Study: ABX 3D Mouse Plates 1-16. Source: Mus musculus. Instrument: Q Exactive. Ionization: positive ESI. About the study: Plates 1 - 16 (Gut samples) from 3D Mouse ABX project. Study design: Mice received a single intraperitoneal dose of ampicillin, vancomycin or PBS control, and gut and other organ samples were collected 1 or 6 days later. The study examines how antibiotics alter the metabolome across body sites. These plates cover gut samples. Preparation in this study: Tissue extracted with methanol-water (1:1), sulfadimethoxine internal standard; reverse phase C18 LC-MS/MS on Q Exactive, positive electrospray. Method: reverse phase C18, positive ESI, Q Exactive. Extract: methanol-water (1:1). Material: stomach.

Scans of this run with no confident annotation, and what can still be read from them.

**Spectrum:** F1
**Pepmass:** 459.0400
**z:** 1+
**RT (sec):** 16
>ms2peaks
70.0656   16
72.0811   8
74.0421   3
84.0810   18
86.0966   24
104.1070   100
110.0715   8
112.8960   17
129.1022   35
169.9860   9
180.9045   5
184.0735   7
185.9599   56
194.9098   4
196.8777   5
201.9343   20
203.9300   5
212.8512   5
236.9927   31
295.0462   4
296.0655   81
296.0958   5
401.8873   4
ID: Low-mass fragments fit 129.1022 C6H13N2O+, 110.0715 C5H8N3+, 104.1070 C5H14NO+, 86.0966 C5H12N+, 84.0810 C5H10N+, 72.0811 C4H10N+, 70.0656 C4H8N+. Possible markers: 104.1070 (choline), 84.0810 (lysine or pipecolate immonium), 70.0656 (proline immonium).

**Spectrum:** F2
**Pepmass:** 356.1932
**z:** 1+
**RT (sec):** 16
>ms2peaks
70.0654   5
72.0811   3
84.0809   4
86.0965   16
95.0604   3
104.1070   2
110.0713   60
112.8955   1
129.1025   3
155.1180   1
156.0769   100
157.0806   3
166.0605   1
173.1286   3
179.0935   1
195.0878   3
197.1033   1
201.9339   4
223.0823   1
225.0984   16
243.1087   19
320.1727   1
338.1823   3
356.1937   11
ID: [M+H]+ of C15H25N5O5; a weak lead is CC(C)CC(NC(=O)C(N)CO)C(=O)NC(Cc1cnc[nH]1)C(=O)O or something close to it.
Peak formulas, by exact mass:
  70.0654 = C4H8N+
  86.0965 = C5H12N+
  110.0713 = C5H8N3+
  156.0769 = C6H10N3O2+
  225.0984 = C9H13N4O3+
  243.1087 = C9H15N4O4+
  356.1937 = C15H26N5O5+ (precursor)

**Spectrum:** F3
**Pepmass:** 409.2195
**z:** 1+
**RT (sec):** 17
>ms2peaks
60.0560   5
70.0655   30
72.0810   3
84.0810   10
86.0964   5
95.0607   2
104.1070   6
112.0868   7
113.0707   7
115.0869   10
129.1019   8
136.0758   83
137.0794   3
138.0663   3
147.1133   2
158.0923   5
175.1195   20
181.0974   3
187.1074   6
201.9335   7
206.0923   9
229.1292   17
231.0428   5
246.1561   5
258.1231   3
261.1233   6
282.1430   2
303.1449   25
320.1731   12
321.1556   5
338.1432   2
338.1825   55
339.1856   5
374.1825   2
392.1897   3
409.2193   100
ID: [M+H]+ of C18H28N6O5; a weak lead is Arg-Ser-Phe, NC(N)=NCCCC(N)C(=O)NC(CO)C(=O)NC(Cc1ccccc1)C(=O)O or something close to it. A better scan would help confirm this.
Peak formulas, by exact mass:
  70.0655 = C4H8N+
  84.0810 = C5H10N+
  86.0964 = C5H12N+
  104.1070 = C5H14NO+
  112.0868 = C5H10N3+
  113.0707 = C5H9N2O+
  115.0869 = C5H11N2O+
  129.1019 = C6H13N2O+
  136.0758 = C8H10NO+
  158.0923 = C6H12N3O2+
  175.1195 = C6H15N4O2+
  187.1074 = C8H15N2O3+
  206.0923 = C10H12N3O2+
  229.1292 = C9H17N4O3+
  246.1561 = C9H20N5O3+
  261.1233 = C14H17N2O3+
  303.1449 = C15H19N4O3+
  321.1556 = C15H21N4O4+ loss of C3H8N2O
  338.1825 = C15H24N5O4+ loss of C3H5NO
  409.2193 = C18H29N6O5+ (precursor)
Chance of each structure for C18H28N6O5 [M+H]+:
  Arg-Ser-Phe, NC(N)=NCCCC(N)C(=O)NC(CO)C(=O)NC(Cc1ccccc1)C(=O)O 56%
  other 44%

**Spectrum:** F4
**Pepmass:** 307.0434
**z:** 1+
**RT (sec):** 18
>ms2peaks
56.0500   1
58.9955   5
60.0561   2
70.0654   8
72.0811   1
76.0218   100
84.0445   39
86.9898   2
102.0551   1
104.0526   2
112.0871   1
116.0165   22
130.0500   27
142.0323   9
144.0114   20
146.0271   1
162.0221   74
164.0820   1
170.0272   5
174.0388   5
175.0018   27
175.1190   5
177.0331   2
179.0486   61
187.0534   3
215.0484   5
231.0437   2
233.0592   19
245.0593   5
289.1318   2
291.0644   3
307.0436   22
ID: Best ion formula, uncertain: C10H12KN4O5+. This ion alone may not settle the call. Some main peaks are unassigned, so the spectrum may be mixed.

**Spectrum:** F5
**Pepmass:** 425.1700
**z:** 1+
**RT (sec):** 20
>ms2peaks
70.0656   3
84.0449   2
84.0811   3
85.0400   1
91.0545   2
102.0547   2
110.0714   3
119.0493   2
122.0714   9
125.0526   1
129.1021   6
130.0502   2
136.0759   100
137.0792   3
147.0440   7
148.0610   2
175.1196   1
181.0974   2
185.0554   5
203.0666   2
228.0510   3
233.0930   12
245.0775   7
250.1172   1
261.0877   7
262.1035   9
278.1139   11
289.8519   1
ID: Formula candidates: C15H29N4O8S+, score 0.21. Low-mass fragments fit 136.0759 C8H10NO+, 129.1021 C6H13N2O+, 122.0714 C6H8N3+. Possible markers: 136.0759 (tyrosine immonium).

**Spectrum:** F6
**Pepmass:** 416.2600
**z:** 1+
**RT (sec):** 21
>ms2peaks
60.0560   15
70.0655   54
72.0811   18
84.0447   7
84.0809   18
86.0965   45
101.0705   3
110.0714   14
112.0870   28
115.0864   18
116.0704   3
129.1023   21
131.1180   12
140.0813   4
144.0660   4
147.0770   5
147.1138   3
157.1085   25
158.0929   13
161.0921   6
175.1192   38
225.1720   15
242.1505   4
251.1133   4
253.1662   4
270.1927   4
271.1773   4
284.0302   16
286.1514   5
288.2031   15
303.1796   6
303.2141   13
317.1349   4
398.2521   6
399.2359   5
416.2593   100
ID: Ion C17H34N7O5+, likely [M+H]+ of C17H33N7O5; structure open. Class: Polypeptides.
Peak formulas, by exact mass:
  70.0655 = C4H8N+
  72.0811 = C4H10N+
  84.0447 = C4H6NO+
  84.0809 = C5H10N+
  86.0965 = C5H12N+
  101.0705 = C4H9N2O+
  110.0714 = C5H8N3+
  112.0870 = C5H10N3+
  115.0864 = C5H11N2O+
  116.0704 = C5H10NO2+
  129.1023 = C6H13N2O+
  131.1180 = C6H15N2O+
  140.0813 = C6H10N3O+
  144.0660 = C6H10NO3+
  147.0770 = C5H11N2O3+
  147.1138 = C6H15N2O2+
  157.1085 = C6H13N4O+
  158.0929 = C6H12N3O2+
  161.0921 = C6H13N2O3+
  175.1192 = C6H15N4O2+
  225.1720 = C11H21N4O+
  242.1505 = C11H20N3O3+
  253.1662 = C12H21N4O2+
  270.1927 = C12H24N5O2+
  271.1773 = C12H23N4O3+
  286.1514 = C11H20N5O4+
  288.2031 = C12H26N5O3+
  303.2141 = C12H27N6O3+
  398.2521 = C17H32N7O4+ loss of H2O
  399.2359 = C17H31N6O5+ loss of NH3
  416.2593 = C17H34N7O5+ (precursor)
Chance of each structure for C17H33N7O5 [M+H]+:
  Arg-Ile-Gln, CCC(C)C(NC(=O)C(N)CCCN=C(N)N)C(=O)NC(CCC(N)=O)C(=O)O 18%
  Arg-Leu-Gln, CC(C)CC(NC(=O)C(N)CCCN=C(N)N)C(=O)NC(CCC(N)=O)C(=O)O 9%
  other 73%

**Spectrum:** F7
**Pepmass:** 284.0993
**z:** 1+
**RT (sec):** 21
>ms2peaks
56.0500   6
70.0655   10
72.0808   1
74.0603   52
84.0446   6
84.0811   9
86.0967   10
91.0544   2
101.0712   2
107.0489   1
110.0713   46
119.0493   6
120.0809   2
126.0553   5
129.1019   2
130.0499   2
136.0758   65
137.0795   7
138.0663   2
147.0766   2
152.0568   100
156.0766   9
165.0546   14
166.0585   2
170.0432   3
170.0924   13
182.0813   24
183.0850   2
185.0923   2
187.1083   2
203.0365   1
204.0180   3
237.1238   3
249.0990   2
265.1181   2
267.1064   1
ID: [M+H]+ of C10H13N5O5; a weak lead is Guanosine, Nc1nc2c(ncn2C2OC(CO)C(O)C2O)c(=O)[nH]1 or something close to it. A better scan would help confirm this.
Peak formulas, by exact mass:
  56.0500 = C3H6N+
  70.0655 = C4H8N+
  74.0603 = C3H8NO+
  84.0446 = C4H6NO+
  84.0811 = C5H10N+
  110.0713 = C5H8N3+
  126.0553 = C6H8NO2+
  136.0758 = C8H10NO+
  152.0568 = C5H6N5O+
  156.0766 = C6H10N3O2+
  170.0924 = C7H12N3O2+

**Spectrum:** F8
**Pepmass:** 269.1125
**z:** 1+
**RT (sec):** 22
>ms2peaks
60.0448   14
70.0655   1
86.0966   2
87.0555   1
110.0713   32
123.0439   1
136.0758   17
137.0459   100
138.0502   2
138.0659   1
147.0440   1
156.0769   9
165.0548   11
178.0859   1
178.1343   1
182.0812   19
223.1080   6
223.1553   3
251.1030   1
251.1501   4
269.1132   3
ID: Best ion formula, uncertain: C12H17N2O5+.

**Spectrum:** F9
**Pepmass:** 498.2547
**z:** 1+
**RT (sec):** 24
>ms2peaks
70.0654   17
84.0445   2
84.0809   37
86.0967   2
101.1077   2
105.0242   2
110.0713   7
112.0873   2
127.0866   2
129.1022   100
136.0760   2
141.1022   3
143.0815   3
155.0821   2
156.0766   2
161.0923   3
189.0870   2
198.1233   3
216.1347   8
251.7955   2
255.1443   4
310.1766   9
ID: [M+H]+ of C22H35N5O8; a weak lead is CC(O)C(N)C(=O)NC(CO)C(=O)NC(CCCCN)C(=O)NC(Cc1ccc(O)cc1)C(=O)O or something close to it. Class: Polypeptides.
Peak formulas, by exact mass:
  70.0654 = C4H8N+
  84.0809 = C5H10N+
  110.0713 = C5H8N3+
  129.1022 = C6H13N2O+
  216.1347 = C9H18N3O3+
  310.1766 = C15H24N3O4+
Chance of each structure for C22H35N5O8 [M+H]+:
  CC(O)C(N)C(=O)NC(CO)C(=O)NC(CCCCN)C(=O)NC(Cc1ccc(O)cc1)C(=O)O 23%
  CC(O)C(NC(=O)C(N)CO)C(=O)NC(CCCCN)C(=O)NC(Cc1ccc(O)cc1)C(=O)O (in silico) 8%
  other 69%

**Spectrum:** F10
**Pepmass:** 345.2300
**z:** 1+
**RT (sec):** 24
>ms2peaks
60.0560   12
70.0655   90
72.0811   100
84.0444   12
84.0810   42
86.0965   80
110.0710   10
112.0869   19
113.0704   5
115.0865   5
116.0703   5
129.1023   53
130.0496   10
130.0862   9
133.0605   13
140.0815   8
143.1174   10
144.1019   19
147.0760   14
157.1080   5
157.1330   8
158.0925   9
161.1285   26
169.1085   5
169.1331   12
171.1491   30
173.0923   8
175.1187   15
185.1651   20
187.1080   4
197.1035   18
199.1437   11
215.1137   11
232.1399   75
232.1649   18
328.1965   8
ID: Low-mass fragments fit 161.1285 C7H17N2O2+, 158.0925 C6H12N3O2+, 157.1080 C6H13N4O+, 144.1019 C7H14NO2+, 140.0815 C6H10N3O+, 130.0862 C6H12NO2+, 130.0496 C5H8NO3+, 129.1023 C6H13N2O+, 112.0869 C5H10N3+, 110.0710 C5H8N3+, 86.0965 C5H12N+, 84.0810 C5H10N+, 84.0444 C4H6NO+, 72.0811 C4H10N+, 70.0655 C4H8N+. Possible markers: 86.0965 (leucine or isoleucine immonium), 84.0810 (lysine or pipecolate immonium), 70.0655 (proline immonium).

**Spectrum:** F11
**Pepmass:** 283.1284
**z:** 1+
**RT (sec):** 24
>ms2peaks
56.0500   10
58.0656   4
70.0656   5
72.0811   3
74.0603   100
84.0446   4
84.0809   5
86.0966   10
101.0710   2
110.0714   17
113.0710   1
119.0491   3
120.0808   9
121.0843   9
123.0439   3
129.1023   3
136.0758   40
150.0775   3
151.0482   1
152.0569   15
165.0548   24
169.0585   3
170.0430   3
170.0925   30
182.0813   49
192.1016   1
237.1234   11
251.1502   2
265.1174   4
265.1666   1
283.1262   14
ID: [M+H]+ of C13H18N2O5; probably Thr-Tyr, CC(O)C(N)C(=O)NC(Cc1ccc(O)cc1)C(=O)O or a near isomer. Class: Carboxylic acids and derivatives.
Peak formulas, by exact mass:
  56.0500 = C3H6N+
  70.0656 = C4H8N+
  74.0603 = C3H8NO+
  84.0446 = C4H6NO+
  84.0809 = C5H10N+
  86.0966 = C5H12N+
  120.0808 = C8H10N+
  136.0758 = C8H10NO+
  165.0548 = C9H9O3+
  182.0813 = C9H12NO3+
  237.1234 = C12H17N2O3+ loss of CH2O2
  265.1174 = C13H17N2O4+ loss of H2O
  283.1262 = C13H19N2O5+ (precursor)
Chance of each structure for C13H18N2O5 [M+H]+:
  Thr-Tyr, CC(O)C(N)C(=O)NC(Cc1ccc(O)cc1)C(=O)O 75%
  other 25%

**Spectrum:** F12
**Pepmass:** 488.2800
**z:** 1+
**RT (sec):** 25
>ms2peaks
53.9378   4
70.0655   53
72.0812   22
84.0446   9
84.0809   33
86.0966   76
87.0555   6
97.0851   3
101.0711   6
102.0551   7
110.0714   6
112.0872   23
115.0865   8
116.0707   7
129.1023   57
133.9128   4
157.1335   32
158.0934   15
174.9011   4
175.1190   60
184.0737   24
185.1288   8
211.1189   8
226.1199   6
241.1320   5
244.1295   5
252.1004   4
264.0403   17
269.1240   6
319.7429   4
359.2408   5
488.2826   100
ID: Low-mass fragments fit 157.1335 C8H17N2O+, 129.1023 C6H13N2O+, 116.0707 C5H10NO2+, 115.0865 C5H11N2O+, 110.0714 C5H8N3+, 102.0551 C4H8NO2+, 101.0711 C4H9N2O+, 87.0555 C3H7N2O+, 86.0966 C5H12N+, 84.0809 C5H10N+, 84.0446 C4H6NO+, 72.0812 C4H10N+, 70.0655 C4H8N+. Possible markers: 84.0809 (lysine or pipecolate immonium), 70.0655 (proline immonium).

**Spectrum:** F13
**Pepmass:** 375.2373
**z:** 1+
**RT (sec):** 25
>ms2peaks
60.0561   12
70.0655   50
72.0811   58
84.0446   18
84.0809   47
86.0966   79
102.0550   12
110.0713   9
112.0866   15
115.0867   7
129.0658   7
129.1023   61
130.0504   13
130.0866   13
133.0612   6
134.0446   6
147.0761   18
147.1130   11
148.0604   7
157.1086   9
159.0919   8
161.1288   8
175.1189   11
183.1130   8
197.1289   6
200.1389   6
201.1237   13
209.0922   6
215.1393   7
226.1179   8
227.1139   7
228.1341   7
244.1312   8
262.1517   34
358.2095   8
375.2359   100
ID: Formula candidates: C20H31N4O3+, score 0.43. Low-mass fragments fit 161.1288 C7H17N2O2+, 159.0919 C10H11N2+, 157.1086 C6H13N4O+, 147.1130 C6H15N2O2+, 147.0761 C5H11N2O3+, 130.0866 C6H12NO2+, 130.0504 C5H8NO3+, 129.1023 C6H13N2O+, 129.0658 C5H9N2O2+, 115.0867 C5H11N2O+, 112.0866 C5H10N3+, 110.0713 C5H8N3+, 102.0550 C4H8NO2+, 86.0966 C5H12N+, 84.0809 C5H10N+, 84.0446 C4H6NO+, 72.0811 C4H10N+, 70.0655 C4H8N+. Possible markers: 86.0966 (leucine or isoleucine immonium), 84.0809 (lysine or pipecolate immonium), 84.0446 (glutamate or glutamine fragment).

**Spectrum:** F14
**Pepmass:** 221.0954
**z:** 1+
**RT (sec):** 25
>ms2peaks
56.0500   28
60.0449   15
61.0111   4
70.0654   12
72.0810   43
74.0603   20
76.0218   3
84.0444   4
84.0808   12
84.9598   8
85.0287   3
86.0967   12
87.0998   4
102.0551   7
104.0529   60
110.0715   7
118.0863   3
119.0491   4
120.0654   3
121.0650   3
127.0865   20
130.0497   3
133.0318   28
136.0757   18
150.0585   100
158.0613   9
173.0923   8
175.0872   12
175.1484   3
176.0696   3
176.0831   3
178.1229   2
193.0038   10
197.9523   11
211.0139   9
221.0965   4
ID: [M+H]+ of C8H16N2O3S; a weak lead is Alanyl-methionine, CSCCC(NC(=O)C(C)N)C(=O)O or something close to it. Class: Carboxylic acids and derivatives.
Peak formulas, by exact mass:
  56.0500 = C3H6N+
  60.0449 = C2H6NO+
  70.0654 = C4H8N+
  72.0810 = C4H10N+
  74.0603 = C3H8NO+
  84.0808 = C5H10N+
  86.0967 = C5H12N+
  102.0551 = C4H8NO2+
  104.0529 = C4H10NS+
  127.0865 = C6H11N2O+ loss of C2H6O2S
  133.0318 = C5H9O2S+ loss of C3H8N2O
  136.0757 = C8H10NO+ loss of H7NO2S
  150.0585 = C5H12NO2S+ loss of C3H5NO
  173.0923 = C7H13N2O3+ loss of CH4S
  221.0965 = C8H17N2O3S+ (precursor)
Chance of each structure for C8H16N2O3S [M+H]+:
  Alanyl-methionine, CSCCC(NC(=O)C(C)N)C(=O)O 55%
  other 45%

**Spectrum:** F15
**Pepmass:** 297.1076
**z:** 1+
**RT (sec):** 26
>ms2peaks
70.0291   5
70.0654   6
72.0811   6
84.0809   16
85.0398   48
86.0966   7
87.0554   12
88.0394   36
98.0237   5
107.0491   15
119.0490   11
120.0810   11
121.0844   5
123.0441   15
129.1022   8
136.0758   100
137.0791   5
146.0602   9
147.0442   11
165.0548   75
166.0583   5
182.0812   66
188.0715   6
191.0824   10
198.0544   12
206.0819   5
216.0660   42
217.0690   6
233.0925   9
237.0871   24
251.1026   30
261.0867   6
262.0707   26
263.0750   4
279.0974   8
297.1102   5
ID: [M+H]+ of C13H16N2O6; probably Aspartyltyrosine, NC(CC(=O)O)C(=O)NC(Cc1ccc(O)cc1)C(=O)O or a near isomer. Class: Carboxylic acids and derivatives.
Peak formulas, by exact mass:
  70.0291 = C3H4NO+
  70.0654 = C4H8N+
  72.0811 = C4H10N+
  84.0809 = C5H10N+
  85.0398 = C3H5N2O+
  86.0966 = C5H12N+
  87.0554 = C3H7N2O+
  88.0394 = C3H6NO2+
  98.0237 = C4H4NO2+
  107.0491 = C7H7O+
  119.0490 = C8H7O+
  120.0810 = C8H10N+
  123.0441 = C7H7O2+
  129.1022 = C6H13N2O+
  136.0758 = C8H10NO+
  146.0602 = C9H8NO+
  147.0442 = C9H7O2+
  165.0548 = C9H9O3+
  182.0812 = C9H12NO3+
  188.0715 = C11H10NO2+
  191.0824 = C10H11N2O2+
  198.0544 = C12H8NO2+ loss of CH9NO4
  206.0819 = C11H12NO3+ loss of C2H5NO3
  216.0660 = C12H10NO3+ loss of CH7NO3
  233.0925 = C12H13N2O3+ loss of CH2O2 + H2O
  237.0871 = C11H13N2O4+ loss of C2H4O2
  251.1026 = C12H15N2O4+ loss of CH2O2
  261.0867 = C13H13N2O4+ loss of 2 H2O
  262.0707 = C13H12NO5+ loss of H2O + NH3
  279.0974 = C13H15N2O5+ loss of H2O
  297.1102 = C13H17N2O6+ (precursor)
Chance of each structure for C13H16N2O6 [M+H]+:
  Aspartyltyrosine, NC(CC(=O)O)C(=O)NC(Cc1ccc(O)cc1)C(=O)O 72%
  NC(CC(=O)NC(Cc1ccc(O)cc1)C(=O)O)C(=O)O 4%
  other 24%

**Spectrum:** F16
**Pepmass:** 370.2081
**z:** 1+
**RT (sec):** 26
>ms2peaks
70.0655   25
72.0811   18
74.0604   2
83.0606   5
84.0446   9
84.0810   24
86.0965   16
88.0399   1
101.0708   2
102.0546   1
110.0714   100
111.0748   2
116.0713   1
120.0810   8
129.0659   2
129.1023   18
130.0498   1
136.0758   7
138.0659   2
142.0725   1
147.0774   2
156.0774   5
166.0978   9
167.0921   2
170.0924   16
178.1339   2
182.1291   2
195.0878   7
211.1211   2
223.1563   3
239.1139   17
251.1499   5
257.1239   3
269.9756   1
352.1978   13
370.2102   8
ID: Ion C16H28N5O5+, likely [M+H]+ of C16H27N5O5; structure open.
Peak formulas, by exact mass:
  70.0655 = C4H8N+
  72.0811 = C4H10N+
  83.0606 = C4H7N2+
  84.0446 = C4H6NO+
  84.0810 = C5H10N+
  86.0965 = C5H12N+
  110.0714 = C5H8N3+
  120.0810 = C8H10N+
  129.1023 = C6H13N2O+
  136.0758 = C8H10NO+
  156.0774 = C6H10N3O2+
  166.0978 = C8H12N3O+
  170.0924 = C7H12N3O2+
  195.0878 = C8H11N4O2+
  239.1139 = C10H15N4O3+
  251.1499 = C12H19N4O2+
  352.1978 = C16H26N5O4+ loss of H2O
  370.2102 = C16H28N5O5+ (precursor)
